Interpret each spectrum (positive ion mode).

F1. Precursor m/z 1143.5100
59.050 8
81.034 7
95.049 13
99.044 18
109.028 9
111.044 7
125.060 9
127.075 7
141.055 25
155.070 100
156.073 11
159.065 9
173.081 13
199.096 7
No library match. No formula scored well. Low-mass fragments fit 81.034 C5H5O+, 59.050 C3H7O+. tR 5.4 min.

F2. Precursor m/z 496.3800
57.070 7 C4H9+
69.070 4 C5H9+
71.050 6 C4H7O+
81.070 9 C6H9+
85.065 10 C5H9O+
89.060 100 C4H9O2+
109.101 19 C8H13+
123.117 9 C9H15+
133.086 43 C6H13O3+
177.113 11 C8H17O4+
179.180 20 C13H23+
197.190 27 C13H25O+
283.174 17 C12H27O7+
479.361 6
Likely formula C25H50O8 ([M+NH4]+, ion C25H54NO8+). tR 5.6 min.

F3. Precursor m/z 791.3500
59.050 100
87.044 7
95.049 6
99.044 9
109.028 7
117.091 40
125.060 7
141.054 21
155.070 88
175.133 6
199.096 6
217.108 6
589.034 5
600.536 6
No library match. No formula scored well. Low-mass fragments fit 99.044 C5H7O2+, 87.044 C4H7O2+, 59.050 C3H7O+. tR 6.0 min.

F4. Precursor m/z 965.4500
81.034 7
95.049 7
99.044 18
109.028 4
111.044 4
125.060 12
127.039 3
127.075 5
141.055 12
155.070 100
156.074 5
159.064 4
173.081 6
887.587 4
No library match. No formula scored well. Low-mass fragments fit 95.049 C6H7O+, 81.034 C5H5O+. tR 6.1 min.

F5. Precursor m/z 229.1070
59.050 4 C3H7O+ (loss of C8H10O4)
81.034 9 C5H5O+ (loss of C6H12O4)
103.076 4
109.028 100 C6H5O2+ (loss of C5H12O3)
119.976 5
163.965 4
Likely 5-[2-(2-methoxyethoxy)ethoxymethyl]furan-2-carbaldehyde, COCCOCCOCc1ccc(C=O)o1 (C11H16O5, [M+H]+). tR 6.2 min.
Candidates for C11H16O5 [M+H]+, with the chance of each: 5-[2-(2-methoxyethoxy)ethoxymethyl]furan-2-carbaldehyde, COCCOCCOCc1ccc(C=O)o1, p=0.76; other, p=0.24

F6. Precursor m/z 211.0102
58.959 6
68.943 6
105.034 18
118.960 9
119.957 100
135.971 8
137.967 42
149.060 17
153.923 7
Reads as inorganic or metal-containing ion. tR 7.9 min.

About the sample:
Species: Homo sapiens
Acquired on: Q Exactive
Study design: Human samples (likely saliva cortisol series) collected at several times of day and profiled by untargeted LC-MS as part of a SEED project. The design supports comparing collection time points within the same subject.
Preparation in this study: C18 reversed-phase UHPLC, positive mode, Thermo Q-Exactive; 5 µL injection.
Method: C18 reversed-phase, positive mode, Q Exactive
Time: 10:00
Data set: SEED - - part 1 Jan 2018
